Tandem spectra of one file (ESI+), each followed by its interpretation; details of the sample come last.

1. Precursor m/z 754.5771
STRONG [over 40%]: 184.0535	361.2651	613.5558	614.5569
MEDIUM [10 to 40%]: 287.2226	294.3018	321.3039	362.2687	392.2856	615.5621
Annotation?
Best ion formula, uncertain: C43H81NO7P+. Confidence 0.52. RT = 518 s.
Annotated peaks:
  613.5558 C41H73O3+
  287.2226 C16H31O4+

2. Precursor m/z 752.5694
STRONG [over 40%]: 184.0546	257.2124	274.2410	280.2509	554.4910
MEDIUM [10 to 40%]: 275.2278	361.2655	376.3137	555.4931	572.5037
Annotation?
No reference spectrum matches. No formula scored well. Neutral losses: C6H12O6 to 572.5037. RT = 563 s

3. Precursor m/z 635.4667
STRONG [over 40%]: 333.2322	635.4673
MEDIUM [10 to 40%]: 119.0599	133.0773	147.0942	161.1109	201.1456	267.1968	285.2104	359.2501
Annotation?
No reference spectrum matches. No formula scored well. Low-mass fragments fit 119.0599 C7H7N2+. RT = 491 s

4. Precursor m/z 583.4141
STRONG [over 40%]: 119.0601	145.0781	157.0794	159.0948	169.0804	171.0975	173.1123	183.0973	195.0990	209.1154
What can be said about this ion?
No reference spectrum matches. No formula scored well. Low-mass fragments fit 119.0601 C7H7N2+. RT = 490 s

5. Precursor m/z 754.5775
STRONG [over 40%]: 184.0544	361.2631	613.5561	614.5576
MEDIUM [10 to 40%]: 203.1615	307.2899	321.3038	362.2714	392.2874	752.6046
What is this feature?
Best ion formula, uncertain: C43H81NO7P+. RT = 517 s

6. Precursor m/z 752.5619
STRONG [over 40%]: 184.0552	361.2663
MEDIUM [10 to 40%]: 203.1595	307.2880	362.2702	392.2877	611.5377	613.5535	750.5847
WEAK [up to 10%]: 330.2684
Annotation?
Tentatively the lipid PE O-38:5 (C43H78NO7P, [M+H]+). A better scan would help confirm this. Confidence 0.67. RT = 497 s.
Annotated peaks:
  613.5535 C41H73O3+
  611.5377 C41H71O3+

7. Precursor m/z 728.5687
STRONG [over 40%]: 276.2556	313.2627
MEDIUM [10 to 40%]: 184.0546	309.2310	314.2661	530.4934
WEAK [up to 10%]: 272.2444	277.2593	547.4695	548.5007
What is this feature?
Best ion formula, uncertain: C41H78NO9+. RT = 555 s

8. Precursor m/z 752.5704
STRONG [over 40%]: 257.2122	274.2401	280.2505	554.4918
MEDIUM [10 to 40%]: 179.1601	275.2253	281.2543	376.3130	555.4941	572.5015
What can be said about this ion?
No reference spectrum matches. No formula scored well. RT = 561 s

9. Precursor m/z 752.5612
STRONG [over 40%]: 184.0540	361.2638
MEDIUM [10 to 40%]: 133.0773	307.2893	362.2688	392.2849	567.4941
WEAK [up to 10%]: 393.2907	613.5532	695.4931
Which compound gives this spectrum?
Best ion formula, uncertain: C43H79NO7P+. A better scan would help confirm this. RT = 489 s

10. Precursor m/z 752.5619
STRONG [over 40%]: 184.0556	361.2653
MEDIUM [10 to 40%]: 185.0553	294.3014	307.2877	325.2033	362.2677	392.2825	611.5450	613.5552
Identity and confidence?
Tentatively the lipid PE O-38:5 (C43H78NO7P, [M+H]+). A better scan would help confirm this. Confidence 0.66. RT = 495 s.
Annotated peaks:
  613.5552 C41H73O3+
  325.2033 C21H27NO2+•

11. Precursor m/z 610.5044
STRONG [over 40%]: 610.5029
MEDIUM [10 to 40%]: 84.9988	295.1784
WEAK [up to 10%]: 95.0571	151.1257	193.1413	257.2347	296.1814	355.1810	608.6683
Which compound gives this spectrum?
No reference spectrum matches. No formula scored well. RT = 533 s

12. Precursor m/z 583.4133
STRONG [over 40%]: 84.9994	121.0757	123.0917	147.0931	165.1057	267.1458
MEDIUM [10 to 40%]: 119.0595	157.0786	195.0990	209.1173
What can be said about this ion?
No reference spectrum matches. No formula scored well. Low-mass fragments fit 123.0917 C7H11N2+, 121.0757 C7H9N2+. RT = 481 s

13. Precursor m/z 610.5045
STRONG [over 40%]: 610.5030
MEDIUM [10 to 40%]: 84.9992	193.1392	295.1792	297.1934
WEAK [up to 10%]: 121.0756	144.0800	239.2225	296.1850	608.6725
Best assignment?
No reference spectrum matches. No formula scored well. Low-mass fragments fit 121.0756 C7H9N2+. RT = 538 s

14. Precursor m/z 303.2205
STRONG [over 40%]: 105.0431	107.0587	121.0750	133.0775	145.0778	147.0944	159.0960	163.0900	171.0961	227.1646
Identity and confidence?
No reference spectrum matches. No formula scored well. RT = 501 s

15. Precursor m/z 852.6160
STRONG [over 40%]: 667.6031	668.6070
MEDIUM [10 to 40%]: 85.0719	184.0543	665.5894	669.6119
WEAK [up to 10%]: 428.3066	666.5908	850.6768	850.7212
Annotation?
Best ion formula, uncertain: C48H87NO9P+. Confidence 0.52. RT = 511 s.
Annotated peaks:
  667.6031 C45H79O3+

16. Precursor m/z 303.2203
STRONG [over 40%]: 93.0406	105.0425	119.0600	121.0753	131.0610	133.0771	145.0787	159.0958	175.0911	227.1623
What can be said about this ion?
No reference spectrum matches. No formula scored well. Low-mass fragments fit 131.0610 C8H7N2+. RT = 500 s

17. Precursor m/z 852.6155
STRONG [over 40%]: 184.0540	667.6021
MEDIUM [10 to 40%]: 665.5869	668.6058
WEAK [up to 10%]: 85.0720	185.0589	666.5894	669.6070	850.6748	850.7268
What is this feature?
Best ion formula, uncertain: C48H87NO9P+. RT = 550 s

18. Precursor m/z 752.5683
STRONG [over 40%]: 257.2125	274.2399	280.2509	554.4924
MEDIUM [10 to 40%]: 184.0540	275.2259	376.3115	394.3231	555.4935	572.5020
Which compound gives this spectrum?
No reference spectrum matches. No formula scored well. Neutral losses: C6H12O6 to 572.5020. RT = 558 s

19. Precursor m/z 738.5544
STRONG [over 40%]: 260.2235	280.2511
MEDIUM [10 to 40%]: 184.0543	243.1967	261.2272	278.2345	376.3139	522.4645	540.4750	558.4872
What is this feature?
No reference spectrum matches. No formula scored well. RT = 548 s

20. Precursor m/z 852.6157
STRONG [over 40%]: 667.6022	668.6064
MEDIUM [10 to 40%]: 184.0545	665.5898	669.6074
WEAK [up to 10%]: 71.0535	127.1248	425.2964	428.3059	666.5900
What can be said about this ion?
Best ion formula, uncertain: C48H87NO9P+. RT = 508 s

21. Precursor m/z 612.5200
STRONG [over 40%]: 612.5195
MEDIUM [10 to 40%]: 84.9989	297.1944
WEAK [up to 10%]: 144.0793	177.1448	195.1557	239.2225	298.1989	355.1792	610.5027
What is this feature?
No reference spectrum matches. No formula scored well. RT = 543 s

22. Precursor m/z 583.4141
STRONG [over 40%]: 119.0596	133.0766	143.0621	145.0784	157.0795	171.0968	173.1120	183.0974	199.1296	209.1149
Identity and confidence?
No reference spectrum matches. No formula scored well. Low-mass fragments fit 133.0766 C8H9N2+. RT = 494 s

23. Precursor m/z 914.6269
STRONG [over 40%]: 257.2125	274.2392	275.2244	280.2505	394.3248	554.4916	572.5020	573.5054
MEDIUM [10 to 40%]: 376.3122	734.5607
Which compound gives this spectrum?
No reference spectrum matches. No formula scored well. Neutral losses: C6H12O6 to 734.5607. RT = 523 s

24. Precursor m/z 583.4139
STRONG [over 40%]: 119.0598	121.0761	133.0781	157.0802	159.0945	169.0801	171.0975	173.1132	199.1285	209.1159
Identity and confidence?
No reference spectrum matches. No formula scored well. Low-mass fragments fit 121.0761 C7H9N2+, 119.0598 C7H7N2+. RT = 492 s

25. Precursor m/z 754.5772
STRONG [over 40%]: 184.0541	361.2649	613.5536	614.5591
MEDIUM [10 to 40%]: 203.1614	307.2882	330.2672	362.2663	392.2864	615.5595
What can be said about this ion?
Best ion formula, uncertain: C43H81NO7P+. RT = 519 s

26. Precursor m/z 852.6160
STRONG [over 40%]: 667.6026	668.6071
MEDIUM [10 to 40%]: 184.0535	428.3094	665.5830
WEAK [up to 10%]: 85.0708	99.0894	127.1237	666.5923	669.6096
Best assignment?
Best ion formula, uncertain: C48H87NO9P+. Confidence 0.52. RT = 513 s.
Annotated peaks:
  667.6026 C45H79O3+
  666.5923 C41H81NO3P+
  665.5830 C38H82O6P+

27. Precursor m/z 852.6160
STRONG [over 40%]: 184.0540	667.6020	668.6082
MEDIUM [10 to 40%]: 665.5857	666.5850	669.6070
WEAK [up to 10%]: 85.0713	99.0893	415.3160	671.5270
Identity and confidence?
Best ion formula, uncertain: C48H87NO9P+. Confidence 0.52. RT = 507 s.
Annotated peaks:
  667.6020 C45H79O3+

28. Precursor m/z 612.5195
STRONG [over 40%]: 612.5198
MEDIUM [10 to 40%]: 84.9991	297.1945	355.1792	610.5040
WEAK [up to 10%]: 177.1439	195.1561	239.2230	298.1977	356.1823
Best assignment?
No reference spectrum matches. No formula scored well. RT = 542 s

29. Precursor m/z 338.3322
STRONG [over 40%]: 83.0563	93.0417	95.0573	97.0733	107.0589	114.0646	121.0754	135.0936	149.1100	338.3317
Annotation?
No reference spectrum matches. No formula scored well. Low-mass fragments fit 121.0754 C7H9N2+. RT = 522 s

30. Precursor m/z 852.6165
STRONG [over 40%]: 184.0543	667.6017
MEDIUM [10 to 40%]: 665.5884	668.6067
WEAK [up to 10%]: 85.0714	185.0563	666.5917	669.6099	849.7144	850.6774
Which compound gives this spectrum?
Best ion formula, uncertain: C48H87NO9P+. RT = 548 s

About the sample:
Sample origin: Sarcophyton glaucum
Acquired on: maXis
Sample: extract: dichloromethane-methanol (1:1); material: soft coral tissue, dried; genotype: clade D; latitude and longitude as deposited: 7.08 N, 134.26 E; method: C18 reverse phase, ESI positive, maXis
Data set: Sarcophyton coral samples from Palau
Repository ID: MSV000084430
